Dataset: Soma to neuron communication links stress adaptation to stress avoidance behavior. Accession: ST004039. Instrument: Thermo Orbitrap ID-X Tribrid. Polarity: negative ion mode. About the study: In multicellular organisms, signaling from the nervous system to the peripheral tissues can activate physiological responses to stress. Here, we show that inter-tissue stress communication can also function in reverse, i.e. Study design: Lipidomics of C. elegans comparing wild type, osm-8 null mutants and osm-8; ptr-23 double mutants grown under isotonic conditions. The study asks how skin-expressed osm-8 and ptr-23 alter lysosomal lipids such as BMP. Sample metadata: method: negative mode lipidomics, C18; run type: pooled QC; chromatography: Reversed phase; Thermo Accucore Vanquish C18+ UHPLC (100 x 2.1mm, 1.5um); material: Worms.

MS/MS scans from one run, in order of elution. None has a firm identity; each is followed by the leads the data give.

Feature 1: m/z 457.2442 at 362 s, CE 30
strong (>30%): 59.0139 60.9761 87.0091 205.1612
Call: Best ion formula, uncertain: C23H37O9-. This ion alone may not settle the call. Estimated probability 0.85. The spectrum may be mixed.
Annotated peaks: m/z 59.0139 C2H3O2-; m/z 87.0091 C3H3O3-

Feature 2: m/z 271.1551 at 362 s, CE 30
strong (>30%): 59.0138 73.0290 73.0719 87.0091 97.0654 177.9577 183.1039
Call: Best ion formula, uncertain: C14H23O5-. Estimated probability 0.69. The spectrum may be mixed.
Annotated peaks: m/z 59.0138 C2H3O2-; m/z 73.0290 C3H5O2- loss of C11H18O3; m/z 87.0091 C3H3O3- loss of C11H20O2; m/z 97.0654 C6H9O- loss of C8H14O4

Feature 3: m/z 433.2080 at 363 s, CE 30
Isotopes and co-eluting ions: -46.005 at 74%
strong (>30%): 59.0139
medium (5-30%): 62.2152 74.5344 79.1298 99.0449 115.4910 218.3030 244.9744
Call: The ion is C20H33O10-. A better scan would help confirm this. Estimated probability 0.95.
Annotated peaks: m/z 59.0139 C2H3O2-; m/z 99.0449 C5H7O2-

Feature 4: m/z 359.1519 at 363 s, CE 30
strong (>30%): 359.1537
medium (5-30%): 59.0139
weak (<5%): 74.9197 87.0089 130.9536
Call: The ion is C17H25O8-. What was isolated is the M+2 isotope of that ion. Estimated probability 0.94. The spectrum may be mixed.

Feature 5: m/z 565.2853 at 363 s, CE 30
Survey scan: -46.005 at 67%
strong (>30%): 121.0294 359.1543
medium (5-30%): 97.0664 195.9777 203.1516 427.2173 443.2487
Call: Best ion formula, uncertain: C26H45O13-. This ion alone may not settle the call. Estimated probability 0.64.
Annotated peaks: m/z 97.0664 C6H9O-; m/z 121.0294 C7H5O2-; m/z 427.2173 C18H35O11- loss of C8H10O2; m/z 443.2487 C19H39O11- loss of C7H6O2

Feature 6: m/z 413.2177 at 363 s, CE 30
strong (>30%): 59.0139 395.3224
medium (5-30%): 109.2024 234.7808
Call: Best ion formula, uncertain: C21H33O8-. Estimated probability 0.85. The spectrum may be mixed.
Annotated peaks: m/z 59.0139 C2H3O2-

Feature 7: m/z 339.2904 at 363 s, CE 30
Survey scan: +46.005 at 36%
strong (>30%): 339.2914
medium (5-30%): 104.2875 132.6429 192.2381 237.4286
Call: Best ion formula, uncertain: C21H39O3-. A better scan would help confirm this.

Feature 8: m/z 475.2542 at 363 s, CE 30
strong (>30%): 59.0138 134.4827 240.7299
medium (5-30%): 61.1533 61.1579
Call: The ion is C23H39O10-. A better scan would help confirm this. Much of the strong signal is not assigned to this ion. The spectrum may be mixed.

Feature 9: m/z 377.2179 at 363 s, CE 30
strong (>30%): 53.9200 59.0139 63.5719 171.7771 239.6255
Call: Best ion formula, uncertain: C18H33O8-. A better scan would help confirm this. Much of the strong signal is not assigned to this ion. The spectrum may be mixed.

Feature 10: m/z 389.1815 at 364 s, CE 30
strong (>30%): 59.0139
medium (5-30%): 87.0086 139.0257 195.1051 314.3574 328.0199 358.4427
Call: Best ion formula, uncertain: C18H29O9-. Estimated probability 0.66. The spectrum may be mixed.
Annotated peaks: m/z 59.0139 C2H3O2-; m/z 87.0086 C3H3O3-; m/z 139.0257 C3H7O6-

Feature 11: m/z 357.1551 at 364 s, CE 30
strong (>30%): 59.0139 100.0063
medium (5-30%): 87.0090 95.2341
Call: Best ion formula, uncertain: C17H25O8-. Estimated probability 0.85. The spectrum may be mixed.
Annotated peaks: m/z 59.0139 C2H3O2-; m/z 87.0090 C3H3O3-

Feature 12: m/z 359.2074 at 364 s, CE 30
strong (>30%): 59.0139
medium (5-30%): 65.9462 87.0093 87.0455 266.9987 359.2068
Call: Best ion formula, uncertain: C18H31O7-. Estimated probability 0.74. The spectrum may be mixed.
Annotated peaks: m/z 59.0139 C2H3O2-; m/z 87.0093 C3H3O3-; m/z 87.0455 C4H7O2-; m/z 359.2068 precursor

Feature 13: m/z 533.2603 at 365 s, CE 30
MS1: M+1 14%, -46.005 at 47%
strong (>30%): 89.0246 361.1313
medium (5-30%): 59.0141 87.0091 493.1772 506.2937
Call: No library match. Formula: undetermined.

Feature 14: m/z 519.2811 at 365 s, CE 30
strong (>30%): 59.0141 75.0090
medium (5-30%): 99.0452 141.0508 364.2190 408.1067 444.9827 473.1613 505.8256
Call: Best ion formula, uncertain: C25H43O11-. A better scan would help confirm this. Estimated probability 0.70. The spectrum may be mixed.
Annotated peaks: m/z 59.0141 C2H3O2-; m/z 75.0090 C2H3O3-; m/z 99.0452 C5H7O2-

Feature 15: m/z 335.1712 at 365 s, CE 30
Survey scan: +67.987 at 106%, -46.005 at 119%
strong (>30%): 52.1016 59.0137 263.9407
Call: The ion is C15H27O8-. This ion alone may not settle the call. Much of the strong signal is not assigned to this ion.
